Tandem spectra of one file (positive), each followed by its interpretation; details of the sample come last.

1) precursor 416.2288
71.050 14 C4H7O+
81.071 9 C6H9+
84.045 100 C4H6NO+
85.024 24
96.087 12
102.054 56 C4H8NO2+
105.071 18 C8H9+
130.050 58 C5H8NO3+
131.053 6
131.089 10
133.105 20
135.076 7
135.113 6
137.914 7
142.084 13
143.089 7
145.097 8
147.097 7
147.119 14
148.062 95 C5H10NO4+
149.063 5
153.094 7
157.101 7 C12H13+
158.112 9
163.112 26 C11H15O+
197.061 8 C13H9O2+
199.028 8
216.152 9
245.027 7 C9H9O8+ loss of C11H25N
259.034 6
307.002 5
398.214 10 C20H32NO7+ loss of H2O
ID: Tentative composition C20H34NO8+. tR 92 s.

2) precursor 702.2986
137.062 3
157.066 4 C11H9O+
159.081 3
174.068 3
189.091 16 C12H13O2+
201.091 6 C13H13O2+
219.102 100 C13H15O3+
220.105 15
237.113 5 C13H17O4+
ID: [M+NH4]+ of C32H44O16; a weak lead is COc1cc(C2c3cc(O)c(OC)cc3CC(CO)C2COC2OC(CO)C(O)C(O)C2OC2OC(CO)C(O)C(O)C2O)ccc1O or something close to it. tR 115 s.
Possible structures for C32H44O16 [M+NH4]+ (probability): COc1cc(C2c3cc(O)c(OC)cc3CC(CO)C2COC2OC(CO)C(O)C(O)C2OC2OC(CO)C(O)C(O)C2O)ccc1O (0.13); Clemastanin B, COc1cc(CC2COC(c3ccc(OC4OC(CO)C(O)C(O)C4O)c(OC)c3)C2CO)ccc1OC1OC(CO)C(O)C(O)C1O (0.08); none of these (0.79)

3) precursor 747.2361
91.054 3
95.050 30 C6H7O+
97.032 3
107.048 14 C7H7O+
108.057 5
109.027 9 C6H5O2+
109.065 3
121.067 5 C8H9O+
123.043 7 C7H7O2+
125.022 24 C6H5O3+
125.064 8
126.030 5
135.044 3
147.047 4
149.061 26 C9H9O2+
151.039 100 C8H7O3+
152.044 8
153.057 9
159.042 3
177.054 27 C10H9O3+
193.052 4 C10H9O4+
195.065 58 C10H11O4+
196.070 12
211.061 6 C10H11O5+
213.073 7
214.086 4
229.071 7 C10H13O6+
321.103 3
339.109 4
357.112 7 C23H17O4+
ID: Tentative composition C32H43O20+. tR 127 s.

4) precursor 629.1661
300.062 19
301.067 4
315.087 100 C17H15O6+
316.089 16
ID: [2M+H]+ of C17H14O6; a weak lead is Flavone + 2O + 2MeO, COc1c(-c2ccccc2)oc2c(OC)c(O)cc(O)c2c1=O or something close to it. This ion alone may not settle the call. tR 160 s.

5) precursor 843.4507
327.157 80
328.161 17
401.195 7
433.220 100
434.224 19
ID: Tentative composition C44H68NaO14+. tR 204 s.

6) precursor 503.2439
91.053 6 C7H7+
117.071 7 C9H9+
119.047 8 C8H7O+
133.065 6 C9H9O+
137.060 48 C8H9O2+
143.064 5
143.085 17 C11H11+
146.074 5
151.075 23 C9H11O2+
160.087 7
165.091 6 C10H13O2+
171.080 12 C12H11O+
172.087 11
173.093 9
175.073 25 C11H11O2+
185.101 5
188.086 41
189.092 55 C12H13O2+
201.090 8 C13H13O2+
203.107 100 C13H15O2+
204.112 22
211.070 5
234.101 5
241.091 10
241.125 22 C16H17O2+
269.086 11
270.097 4
293.120 5 C19H17O3+
313.151 11
325.142 8 C20H21O4+ loss of C11H14O2
327.161 18 C20H23O4+ loss of C11H12O2
328.164 13
333.154 4
334.133 5
365.180 19
503.247 16 C31H35O6+ (precursor)
ID: Tentative composition C31H35O6+. tR 215 s.

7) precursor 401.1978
80.059 3
91.058 4
103.053 6 C8H7+
105.046 6
105.072 21 C8H9+
107.048 6 C7H7O+
109.031 4
118.041 19
121.061 5
124.055 11
133.064 22 C9H9O+
134.072 9
135.043 9 C8H7O2+
135.081 12 C9H11O+
136.050 3
137.060 3
150.066 14
151.073 11
154.063 4
161.060 14 C10H9O2+
165.060 4
165.092 32 C10H13O2+
166.093 4
177.058 9
179.078 3
192.080 6
193.087 100 C11H13O3+
194.089 6
195.094 4
208.110 22
223.098 4 C12H15O4+ loss of C11H14O2
ID: [M+H-H2O]+ of C23H30O7; best candidate, uncertain: C=CCc1cc(OC)c(OC(C)C(O)c2cc(OC)c(OC)c(OC)c2)c(OC)c1. tR 220 s.
Possible structures for C23H30O7 [M+H-H2O]+ (probability): C=CCc1cc(OC)c(OC(C)C(O)c2cc(OC)c(OC)c(OC)c2)c(OC)c1 (0.69); none of these (0.31)

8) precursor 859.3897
129.039 10
131.052 10
153.128 8 C10H17O+
185.133 9 C14H17+
187.067 10
202.098 8
216.078 48
216.815 7
253.851 11
263.103 10 C16H16NaO2+
278.023 9
293.139 13
294.149 7
302.042 9
302.124 8
317.083 8
373.203 8
383.183 10
392.145 9
399.183 10
425.197 9
441.187 100
442.194 15
455.149 10
455.213 8
456.211 15
458.138 8
461.340 10
485.718 8
487.091 8
487.168 10 C27H28NaO7+
489.162 13
584.262 7
612.369 9
709.217 9
843.627 9
ID: The ion is C46H60NaO14+. A better scan would help confirm this. tR 220 s.

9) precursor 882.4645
154.062 6
169.086 25 C9H13O3+ (piece *c1cc(OC)c(OC)c(OC)c1)
173.097 5 C12H13O+
181.086 44 C10H13O3+
194.092 3
195.061 4
195.102 17 C11H15O3+
197.080 17 C10H13O4+
201.091 3
209.118 8 C12H17O3+
216.114 45
217.121 7 C14H17O2+
232.109 9
247.133 100 C15H19O3+
248.138 12
265.144 37 C15H21O4+ (piece *C1OC(c2cc(OC)c(OC)c(OC)c2)C(C)C1C)
415.213 7
433.222 19 C24H33O7+
434.228 5
ID: [2M+NH4]+ of C24H32O7, probably 3,4-dimethyl-2,5-bis(3,4,5-trimethoxyphenyl)oxolane, COc1cc(C2OC(c3cc(OC)c(OC)c(OC)c3)C(C)C2C)cc(OC)c1OC. This ion alone may not settle the call. tR 224 s.

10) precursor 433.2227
95.047 11
96.056 10
119.060 10
124.053 14
133.066 10 C9H9O+
138.068 66
139.067 9
145.102 14 C11H13+
148.050 14
151.077 23 C9H11O2+
154.063 34
158.073 19
159.076 17
162.068 9
165.054 25 C9H9O3+
166.060 17
167.073 11
168.081 13
169.086 46 C9H13O3+ (piece *c1cc(OC)c(OC)c(OC)c1)
173.097 46 C12H13O+
180.081 9
181.086 85 C10H13O3+
182.091 12
195.105 21
201.089 77 C13H13O2+
207.101 11 C12H15O3+
216.113 89
217.086 23 C13H13O3+
217.120 14 C14H17O2+
223.051 11
225.112 17 C12H17O4+
232.112 34
247.135 100 C15H19O3+ loss of C9H14O4
248.143 14
265.141 13 C15H21O4+ (piece *C1OC(c2cc(OC)c(OC)c(OC)c2)C(C)C1C)
269.194 11
ID: [M+H]+ of C24H32O7, probably 3,4-dimethyl-2,5-bis(3,4,5-trimethoxyphenyl)oxolane, COc1cc(C2OC(c3cc(OC)c(OC)c(OC)c3)C(C)C2C)cc(OC)c1OC. tR 225 s.
Possible structures for C24H32O7 [M+H]+ (probability): 3,4-dimethyl-2,5-bis(3,4,5-trimethoxyphenyl)oxolane, COc1cc(C2OC(c3cc(OC)c(OC)c(OC)c3)C(C)C2C)cc(OC)c1OC (0.80); none of these (0.20)

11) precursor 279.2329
79.055 70 C6H7+
80.055 11
81.070 100 C6H9+ loss of C12H22O2
91.052 28
93.069 26 C7H9+ loss of C11H22O2
95.086 84 C7H11+ loss of C11H20O2
96.092 11
97.064 9 C6H9O+ loss of C12H22O
105.045 17
105.067 22
107.084 10 C8H11+ loss of C10H20O2
109.101 48 C8H13+ loss of C10H18O2
119.015 5
119.085 17 C9H11+ loss of C9H20O2
121.102 18 C9H13+ loss of C9H18O2
123.116 28 C9H15+ loss of C9H16O2
125.057 7
131.082 8
133.102 11 C10H13+ loss of C8H18O2
135.122 22
137.131 12 C10H17+ loss of C8H14O2
149.099 13
149.133 6 C11H17+ loss of C7H14O2
159.115 6
163.115 8
165.124 7
173.136 7
195.136 19 C12H19O2+ loss of C6H12
210.148 7
221.026 9
223.170 7 C14H23O2+ loss of C4H8
269.166 9
ID: Probably FA 18:3, C18H30O2, as [M+H]+. tR 230 s.

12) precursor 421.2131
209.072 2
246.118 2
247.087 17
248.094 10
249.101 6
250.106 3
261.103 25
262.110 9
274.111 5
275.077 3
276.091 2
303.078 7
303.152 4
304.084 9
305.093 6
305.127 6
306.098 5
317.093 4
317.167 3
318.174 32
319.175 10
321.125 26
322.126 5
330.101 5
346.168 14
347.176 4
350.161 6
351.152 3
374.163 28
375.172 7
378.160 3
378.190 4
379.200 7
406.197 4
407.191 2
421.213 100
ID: Reads as metal adduct ion. tR 236 s.

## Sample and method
Mass spectrometer: Maxis II HD Bruker q-TOF
Run type: standard
Material: 4,6,8-trihydroxy-3-methyl-3,4-dihydroisochromen-1-one
Project: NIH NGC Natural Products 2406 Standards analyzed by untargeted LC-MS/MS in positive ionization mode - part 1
